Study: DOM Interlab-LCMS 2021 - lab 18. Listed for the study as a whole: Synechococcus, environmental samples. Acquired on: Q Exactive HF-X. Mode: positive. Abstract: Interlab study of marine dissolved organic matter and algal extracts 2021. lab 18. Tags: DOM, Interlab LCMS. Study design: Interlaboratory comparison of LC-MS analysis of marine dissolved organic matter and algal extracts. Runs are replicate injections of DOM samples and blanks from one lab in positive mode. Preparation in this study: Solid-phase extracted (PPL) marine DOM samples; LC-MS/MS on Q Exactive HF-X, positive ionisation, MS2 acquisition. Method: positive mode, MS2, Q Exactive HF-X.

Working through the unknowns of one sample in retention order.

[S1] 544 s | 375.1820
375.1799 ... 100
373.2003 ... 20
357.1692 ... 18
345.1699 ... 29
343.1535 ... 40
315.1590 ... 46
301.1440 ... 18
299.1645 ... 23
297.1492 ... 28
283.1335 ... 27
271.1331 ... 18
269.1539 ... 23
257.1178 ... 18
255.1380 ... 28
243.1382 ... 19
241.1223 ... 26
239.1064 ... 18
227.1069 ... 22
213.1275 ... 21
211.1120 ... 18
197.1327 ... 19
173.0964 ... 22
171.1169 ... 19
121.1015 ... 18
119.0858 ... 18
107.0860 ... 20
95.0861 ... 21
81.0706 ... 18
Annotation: Likely formula C21H26O6 ([M+H]+, ion C21H27O6+).
Peaks: 375.1799 C21H27O6+ (precursor) | 357.1692 C21H25O5+ (loss of H2O) | 345.1699 C20H25O5+ (loss of CH2O) | 343.1535 C20H23O5+ (loss of CH4O) | 315.1590 C19H23O4+ (loss of C2H4O2) | 301.1440 C18H21O4+ (loss of C3H6O2) | 299.1645 C19H23O3+ (loss of C2H4O3) | 297.1492 C19H21O3+ (loss of C2H6O3) | 283.1335 C18H19O3+ (loss of C3H8O3) | 271.1331 C17H19O3+ | 269.1539 C18H21O2+ | 257.1178 C16H17O3+ | 255.1380 C17H19O2+ | 243.1382 C16H19O2+ | 241.1223 C16H17O2+ | 239.1064 C16H15O2+ | 227.1069 C15H15O2+ | 213.1275 C15H17O+ | 211.1120 C15H15O+ | 197.1327 C15H17+ | 173.0964 C12H13O+ | 171.1169 C13H15+ | 121.1015 C9H13+ | 119.0858 C9H11+ | 107.0860 C8H11+ | 95.0861 C7H11+ | 81.0706 C6H9+

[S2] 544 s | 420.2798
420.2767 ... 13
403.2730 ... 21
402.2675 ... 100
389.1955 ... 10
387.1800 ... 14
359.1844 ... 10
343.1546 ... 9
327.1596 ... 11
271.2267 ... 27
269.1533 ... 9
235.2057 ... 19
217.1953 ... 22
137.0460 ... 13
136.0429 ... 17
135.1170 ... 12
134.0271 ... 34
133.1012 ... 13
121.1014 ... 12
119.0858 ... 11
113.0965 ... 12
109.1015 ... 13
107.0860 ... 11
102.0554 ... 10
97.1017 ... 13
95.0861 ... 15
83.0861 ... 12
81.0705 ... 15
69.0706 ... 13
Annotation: Likely formula C21H41NO5S ([M+H]+, ion C21H42NO5S+).
Peaks: 420.2767 C21H42NO5S+ (precursor) | 402.2675 C21H40NO4S+ (loss of H2O) | 271.2267 C16H31O3+ | 235.2057 C16H27O+ | 217.1953 C16H25+ | 136.0429 C4H10NO2S+ | 135.1170 C10H15+ | 134.0271 C4H8NO2S+ | 133.1012 C10H13+ | 121.1014 C9H13+ | 119.0858 C9H11+ | 113.0965 C7H13O+ | 109.1015 C8H13+ | 107.0860 C8H11+ | 102.0554 C4H8NO2+ | 97.1017 C7H13+ | 95.0861 C7H11+ | 83.0861 C6H11+ | 81.0705 C6H9+ | 69.0706 C5H9+

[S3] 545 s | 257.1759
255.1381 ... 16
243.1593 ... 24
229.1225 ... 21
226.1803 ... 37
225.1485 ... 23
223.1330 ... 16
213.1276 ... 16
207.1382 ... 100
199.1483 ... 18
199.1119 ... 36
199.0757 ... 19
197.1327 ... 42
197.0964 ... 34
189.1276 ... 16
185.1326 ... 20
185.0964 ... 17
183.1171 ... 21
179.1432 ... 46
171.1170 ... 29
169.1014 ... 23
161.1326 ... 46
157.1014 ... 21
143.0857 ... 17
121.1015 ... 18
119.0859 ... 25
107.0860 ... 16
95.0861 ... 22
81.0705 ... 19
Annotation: Likely formula C14H24O4 ([M+H]+, ion C14H25O4+).
Peaks: 243.1593 C13H23O4+ (loss of CH2) | 225.1485 C13H21O3+ (loss of CH4O) | 223.1330 C13H19O3+ (loss of CH6O) | 207.1382 C13H19O2+ (loss of CH6O2) | 189.1276 C13H17O+ (loss of CH8O3) | 185.1326 C14H17+ (loss of H8O4) | 179.1432 C12H19O+ (loss of C2H6O3) | 171.1170 C13H15+ (loss of CH10O4) | 169.1014 C13H13+ (loss of CH12O4) | 161.1326 C12H17+ (loss of C2H8O4) | 157.1014 C12H13+ | 143.0857 C11H11+ | 121.1015 C9H13+ | 119.0859 C9H11+ | 107.0860 C8H11+ | 95.0861 C7H11+ | 81.0705 C6H9+

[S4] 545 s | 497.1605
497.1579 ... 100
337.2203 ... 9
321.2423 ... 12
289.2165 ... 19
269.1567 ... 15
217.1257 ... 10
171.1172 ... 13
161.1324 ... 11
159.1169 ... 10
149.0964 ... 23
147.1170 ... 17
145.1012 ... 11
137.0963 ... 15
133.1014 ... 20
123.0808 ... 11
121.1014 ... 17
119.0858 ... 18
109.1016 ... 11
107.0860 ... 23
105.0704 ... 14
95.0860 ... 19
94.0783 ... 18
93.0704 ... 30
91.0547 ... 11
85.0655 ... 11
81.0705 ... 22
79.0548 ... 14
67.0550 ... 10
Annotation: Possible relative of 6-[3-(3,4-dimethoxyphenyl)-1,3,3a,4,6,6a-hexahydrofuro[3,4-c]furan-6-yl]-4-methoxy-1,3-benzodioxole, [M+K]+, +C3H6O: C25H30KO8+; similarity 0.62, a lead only. Formula candidates: C22H29N2O9S+, score 0.11. Small ions: 171.1172 C13H15+, 161.1324 C12H17+, 159.1169 C12H15+, 147.1170 C11H15+, 145.1012 C11H13+, 133.1014 C10H13+, 121.1014 C9H13+, 119.0858 C9H11+, 109.1016 C8H13+, 107.0860 C8H11+, 105.0704 C8H9+, 95.0860 C7H11+, 93.0704 C7H9+, 91.0547 C7H7+, 85.0655 C5H9O+, 81.0705 C6H9+, 79.0548 C6H7+, 67.0550 C5H7+.

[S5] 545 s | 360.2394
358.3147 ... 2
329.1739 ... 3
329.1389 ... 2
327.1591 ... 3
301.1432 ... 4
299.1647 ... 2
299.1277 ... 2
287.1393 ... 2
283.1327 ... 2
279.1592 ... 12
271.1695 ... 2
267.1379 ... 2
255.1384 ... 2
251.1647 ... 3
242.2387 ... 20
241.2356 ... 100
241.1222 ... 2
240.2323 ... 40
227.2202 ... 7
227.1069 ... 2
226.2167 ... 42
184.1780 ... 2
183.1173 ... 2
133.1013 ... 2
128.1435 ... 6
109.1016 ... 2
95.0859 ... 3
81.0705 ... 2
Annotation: Composition C18H34NO6+; not identified further.

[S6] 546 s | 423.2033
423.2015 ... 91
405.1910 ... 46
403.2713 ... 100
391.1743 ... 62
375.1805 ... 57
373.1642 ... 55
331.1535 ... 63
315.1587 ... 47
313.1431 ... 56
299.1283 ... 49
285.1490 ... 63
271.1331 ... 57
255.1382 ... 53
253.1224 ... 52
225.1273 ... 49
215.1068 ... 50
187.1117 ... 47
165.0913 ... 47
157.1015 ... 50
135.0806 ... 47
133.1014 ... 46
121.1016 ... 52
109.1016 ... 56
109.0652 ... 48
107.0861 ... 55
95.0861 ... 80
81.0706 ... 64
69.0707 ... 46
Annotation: Tentative composition C22H31O8+.
Peaks: 423.2015 C22H31O8+ (precursor) | 405.1910 C22H29O7+ (loss of H2O) | 391.1743 C21H27O7+ (loss of CH4O) | 375.1805 C21H27O6+ (loss of CH4O2) | 373.1642 C21H25O6+ (loss of CH6O2) | 331.1535 C19H23O5+ (loss of C3H8O3) | 315.1587 C19H23O4+ | 313.1431 C19H21O4+ | 285.1490 C18H21O3+ | 271.1331 C17H19O3+ | 255.1382 C17H19O2+ | 225.1273 C16H17O+ | 215.1068 C14H15O2+ | 187.1117 C13H15O+ | 165.0913 C10H13O2+ | 157.1015 C12H13+ | 135.0806 C9H11O+ | 133.1014 C10H13+ | 121.1016 C9H13+ | 109.1016 C8H13+ | 109.0652 C7H9O+ | 107.0861 C8H11+ | 95.0861 C7H11+ | 81.0706 C6H9+ | 69.0707 C5H9+

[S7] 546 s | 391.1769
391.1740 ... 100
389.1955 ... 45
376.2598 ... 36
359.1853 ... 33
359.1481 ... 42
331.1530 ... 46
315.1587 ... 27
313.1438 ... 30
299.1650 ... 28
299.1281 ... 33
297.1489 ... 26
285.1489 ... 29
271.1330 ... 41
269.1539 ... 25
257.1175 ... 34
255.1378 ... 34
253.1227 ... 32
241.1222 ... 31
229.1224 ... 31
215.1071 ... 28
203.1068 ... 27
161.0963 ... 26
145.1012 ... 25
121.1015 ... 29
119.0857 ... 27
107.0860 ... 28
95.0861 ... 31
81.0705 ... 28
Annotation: Tentative composition C21H27O7+.
Peaks: 391.1740 C21H27O7+ (precursor) | 359.1481 C20H23O6+ (loss of CH4O) | 331.1530 C19H23O5+ (loss of C2H4O2) | 315.1587 C19H23O4+ (loss of C2H4O3) | 313.1438 C19H21O4+ (loss of C2H6O3) | 299.1650 C19H23O3+ (loss of C2H4O4) | 299.1281 C18H19O4+ (loss of C3H8O3) | 297.1489 C19H21O3+ (loss of C2H6O4) | 285.1489 C18H21O3+ | 271.1330 C17H19O3+ | 269.1539 C18H21O2+ | 257.1175 C16H17O3+ | 255.1378 C17H19O2+ | 253.1227 C17H17O2+ | 241.1222 C16H17O2+ | 229.1224 C15H17O2+ | 215.1071 C14H15O2+ | 203.1068 C13H15O2+ | 161.0963 C11H13O+ | 145.1012 C11H13+ | 121.1015 C9H13+ | 119.0857 C9H11+ | 107.0860 C8H11+ | 95.0861 C7H11+ | 81.0705 C6H9+

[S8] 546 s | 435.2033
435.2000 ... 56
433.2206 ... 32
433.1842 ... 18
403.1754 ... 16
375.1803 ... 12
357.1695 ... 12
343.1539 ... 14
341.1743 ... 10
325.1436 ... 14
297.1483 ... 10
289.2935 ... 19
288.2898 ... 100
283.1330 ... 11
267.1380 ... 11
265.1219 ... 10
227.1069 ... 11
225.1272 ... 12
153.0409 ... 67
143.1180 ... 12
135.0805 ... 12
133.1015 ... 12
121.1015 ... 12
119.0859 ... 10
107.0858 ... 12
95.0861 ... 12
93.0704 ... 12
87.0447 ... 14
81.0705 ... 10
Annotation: Likely formula C23H30O8 ([M+H]+, ion C23H31O8+).

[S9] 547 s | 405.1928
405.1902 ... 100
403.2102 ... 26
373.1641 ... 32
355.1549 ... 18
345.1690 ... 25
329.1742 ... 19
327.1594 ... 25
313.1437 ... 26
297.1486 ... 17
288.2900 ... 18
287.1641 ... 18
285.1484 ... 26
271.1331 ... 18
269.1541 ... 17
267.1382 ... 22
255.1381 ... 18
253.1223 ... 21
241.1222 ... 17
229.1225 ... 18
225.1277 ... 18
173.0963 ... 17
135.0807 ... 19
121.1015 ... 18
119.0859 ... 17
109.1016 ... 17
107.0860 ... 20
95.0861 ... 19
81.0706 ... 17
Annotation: Likely formula C22H28O7 ([M+H]+, ion C22H29O7+).
Peaks: 405.1902 C22H29O7+ (precursor) | 373.1641 C21H25O6+ (loss of CH4O) | 355.1549 C21H23O5+ (loss of CH6O2) | 345.1690 C20H25O5+ (loss of C2H4O2) | 329.1742 C20H25O4+ (loss of C2H4O3) | 327.1594 C20H23O4+ (loss of C2H6O3) | 313.1437 C19H21O4+ (loss of C3H8O3) | 297.1486 C19H21O3+ | 287.1641 C18H23O3+ | 285.1484 C18H21O3+ | 271.1331 C17H19O3+ | 269.1541 C18H21O2+ | 267.1382 C18H19O2+ | 255.1381 C17H19O2+ | 253.1223 C17H17O2+ | 241.1222 C16H17O2+ | 229.1225 C15H17O2+ | 225.1277 C16H17O+ | 173.0963 C12H13O+ | 135.0807 C9H11O+ | 121.1015 C9H13+ | 119.0859 C9H11+ | 109.1016 C8H13+ | 107.0860 C8H11+ | 95.0861 C7H11+ | 81.0706 C6H9+
Ranked candidates for C22H28O7 [M+H]+: COC(=O)C1CC(OC)C(=O)C2C1(C)CCC1C(=O)OC(c3ccoc3)CC12C (0.30) | COC(=O)C1C2C3(C=CC(OC)C2(C)C(=O)O3)C2CCC3(OC)CC12CC31CO1 (0.14) | something else (0.56)

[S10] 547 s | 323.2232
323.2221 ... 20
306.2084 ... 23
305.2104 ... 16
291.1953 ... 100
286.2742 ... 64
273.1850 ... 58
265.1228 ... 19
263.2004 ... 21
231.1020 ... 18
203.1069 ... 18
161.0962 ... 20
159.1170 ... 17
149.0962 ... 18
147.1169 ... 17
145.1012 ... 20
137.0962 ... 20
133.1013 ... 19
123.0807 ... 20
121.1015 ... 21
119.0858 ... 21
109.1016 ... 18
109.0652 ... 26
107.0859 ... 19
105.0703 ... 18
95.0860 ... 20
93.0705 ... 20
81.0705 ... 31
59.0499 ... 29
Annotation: Likely formula C19H30O4 ([M+H]+, ion C19H31O4+).
Peaks: 323.2221 C19H31O4+ (precursor) | 305.2104 C19H29O3+ (loss of H2O) | 291.1953 C18H27O3+ (loss of CH4O) | 273.1850 C18H25O2+ (loss of CH6O2) | 263.2004 C17H27O2+ (loss of C2H4O2) | 161.0962 C11H13O+ | 159.1170 C12H15+ | 149.0962 C10H13O+ | 147.1169 C11H15+ | 145.1012 C11H13+ | 137.0962 C9H13O+ | 133.1013 C10H13+ | 123.0807 C8H11O+ | 121.1015 C9H13+ | 119.0858 C9H11+ | 109.1016 C8H13+ | 109.0652 C7H9O+ | 107.0859 C8H11+ | 105.0703 C8H9+ | 95.0860 C7H11+ | 93.0705 C7H9+ | 81.0705 C6H9+ | 59.0499 C3H7O+

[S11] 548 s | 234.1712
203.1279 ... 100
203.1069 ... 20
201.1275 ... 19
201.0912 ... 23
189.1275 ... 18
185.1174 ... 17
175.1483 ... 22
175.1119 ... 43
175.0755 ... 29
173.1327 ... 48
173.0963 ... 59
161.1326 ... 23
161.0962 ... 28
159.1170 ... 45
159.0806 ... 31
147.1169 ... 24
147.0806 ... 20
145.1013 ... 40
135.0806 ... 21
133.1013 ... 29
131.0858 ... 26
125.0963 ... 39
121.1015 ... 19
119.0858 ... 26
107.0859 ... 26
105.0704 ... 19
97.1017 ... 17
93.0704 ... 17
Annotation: Composition C11H24NO4+; not identified further. This ion alone may not settle the call.

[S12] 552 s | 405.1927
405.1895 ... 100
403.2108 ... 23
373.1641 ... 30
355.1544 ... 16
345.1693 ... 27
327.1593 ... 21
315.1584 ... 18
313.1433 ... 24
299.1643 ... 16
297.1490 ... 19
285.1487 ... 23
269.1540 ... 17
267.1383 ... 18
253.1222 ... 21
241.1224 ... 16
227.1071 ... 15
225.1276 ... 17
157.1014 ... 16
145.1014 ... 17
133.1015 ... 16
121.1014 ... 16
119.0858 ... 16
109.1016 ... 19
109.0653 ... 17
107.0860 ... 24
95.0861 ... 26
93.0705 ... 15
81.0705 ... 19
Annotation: Likely formula C22H28O7 ([M+H]+, ion C22H29O7+).
Peaks: 405.1895 C22H29O7+ (precursor) | 373.1641 C21H25O6+ (loss of CH4O) | 355.1544 C21H23O5+ (loss of CH6O2) | 345.1693 C20H25O5+ (loss of C2H4O2) | 327.1593 C20H23O4+ (loss of C2H6O3) | 315.1584 C19H23O4+ (loss of C3H6O3) | 313.1433 C19H21O4+ (loss of C3H8O3) | 299.1643 C19H23O3+ | 297.1490 C19H21O3+ | 285.1487 C18H21O3+ | 269.1540 C18H21O2+ | 267.1383 C18H19O2+ | 253.1222 C17H17O2+ | 241.1224 C16H17O2+ | 227.1071 C15H15O2+ | 225.1276 C16H17O+ | 157.1014 C12H13+ | 145.1014 C11H13+ | 133.1015 C10H13+ | 121.1014 C9H13+ | 119.0858 C9H11+ | 109.1016 C8H13+ | 109.0653 C7H9O+ | 107.0860 C8H11+ | 95.0861 C7H11+ | 93.0705 C7H9+ | 81.0705 C6H9+

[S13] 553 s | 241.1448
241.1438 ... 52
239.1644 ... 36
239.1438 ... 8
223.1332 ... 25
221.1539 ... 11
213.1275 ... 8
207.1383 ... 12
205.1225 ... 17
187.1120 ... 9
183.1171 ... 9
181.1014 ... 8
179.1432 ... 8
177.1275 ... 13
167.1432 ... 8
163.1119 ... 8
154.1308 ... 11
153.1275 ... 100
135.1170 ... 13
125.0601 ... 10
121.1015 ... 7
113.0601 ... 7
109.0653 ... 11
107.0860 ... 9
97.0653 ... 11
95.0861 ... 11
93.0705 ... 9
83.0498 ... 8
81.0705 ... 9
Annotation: Likely formula C13H20O4 ([M+H]+, ion C13H21O4+).
Peaks: 241.1438 C13H21O4+ (precursor) | 223.1332 C13H19O3+ (loss of H2O) | 205.1225 C13H17O2+ (loss of 2 H2O) | 187.1120 C13H15O+ (loss of 3 H2O) | 179.1432 C12H19O+ (loss of CH2O3) | 177.1275 C12H17O+ (loss of CH2O2 + H2O) | 167.1432 C11H19O+ (loss of C2H2O3) | 163.1119 C11H15O+ (loss of C2H6O3) | 153.1275 C10H17O+ (loss of C3H4O3) | 135.1170 C10H15+ | 125.0601 C7H9O2+ | 121.1015 C9H13+ | 113.0601 C6H9O2+ | 109.0653 C7H9O+ | 107.0860 C8H11+ | 97.0653 C6H9O+ | 95.0861 C7H11+ | 93.0705 C7H9+ | 83.0498 C5H7O+ | 81.0705 C6H9+

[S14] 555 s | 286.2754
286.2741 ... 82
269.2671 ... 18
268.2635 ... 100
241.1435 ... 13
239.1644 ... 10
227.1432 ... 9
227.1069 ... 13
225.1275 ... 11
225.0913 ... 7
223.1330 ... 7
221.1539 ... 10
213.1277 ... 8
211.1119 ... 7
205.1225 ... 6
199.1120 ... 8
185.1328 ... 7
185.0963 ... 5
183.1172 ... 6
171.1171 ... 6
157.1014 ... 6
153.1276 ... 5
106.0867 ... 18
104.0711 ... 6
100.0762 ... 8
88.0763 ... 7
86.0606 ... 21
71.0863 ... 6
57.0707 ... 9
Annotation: Likely formula C17H35NO2 ([M+H]+, ion C17H36NO2+).
Peaks: 286.2741 C17H36NO2+ (precursor) | 268.2635 C17H34NO+ (loss of H2O) | 153.1276 C10H17O+ | 106.0867 C4H12NO2+ | 104.0711 C4H10NO2+ | 100.0762 C5H10NO+ | 88.0763 C4H10NO+ | 86.0606 C4H8NO+ | 71.0863 C5H11+ | 57.0707 C4H9+

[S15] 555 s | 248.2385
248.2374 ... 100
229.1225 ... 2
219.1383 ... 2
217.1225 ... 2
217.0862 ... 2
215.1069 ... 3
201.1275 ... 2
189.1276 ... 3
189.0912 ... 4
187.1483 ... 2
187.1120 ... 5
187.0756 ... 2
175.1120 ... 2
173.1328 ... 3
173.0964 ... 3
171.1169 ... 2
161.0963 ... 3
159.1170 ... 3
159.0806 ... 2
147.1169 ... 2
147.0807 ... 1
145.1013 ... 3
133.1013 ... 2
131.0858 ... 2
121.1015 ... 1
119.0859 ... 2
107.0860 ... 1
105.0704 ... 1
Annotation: Small ions: 147.1169 C11H15+, 133.1013 C10H13+, 121.1015 C9H13+, 119.0859 C9H11+, 107.0860 C8H11+, 105.0704 C8H9+.
